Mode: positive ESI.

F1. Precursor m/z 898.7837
up to 10%: [627.617,599.602,552.231,295.266,287.267,285.246,267.224]
over 10%: [881.885,625.652 [C44H83N+•],597.604,579.662,577.645,551.613 [C38H79O+],313.310 [C20H41O2+]]
Ion formula probably C57H104NO6+. (p = 0.79). Elutes at 70.7 min.

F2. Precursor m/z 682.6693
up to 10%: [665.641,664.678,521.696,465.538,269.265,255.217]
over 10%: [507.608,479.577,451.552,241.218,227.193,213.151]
Ion formula probably C43H88NO4+. Elutes at 70.7 min.

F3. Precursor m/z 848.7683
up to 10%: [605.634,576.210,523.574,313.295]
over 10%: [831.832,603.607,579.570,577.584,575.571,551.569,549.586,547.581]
Ion formula probably C53H102NO6+. This scan alone may not settle the call. Elutes at 70.8 min.

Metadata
Species: Homo sapiens
Instrument: LTQ Orbitrap Velos
Run details: treatment: MERS-CoV expressing RFP infection; time: 12 hours; method: lipidomics, positive mode; material: Calu-3 2B4 cells
Project: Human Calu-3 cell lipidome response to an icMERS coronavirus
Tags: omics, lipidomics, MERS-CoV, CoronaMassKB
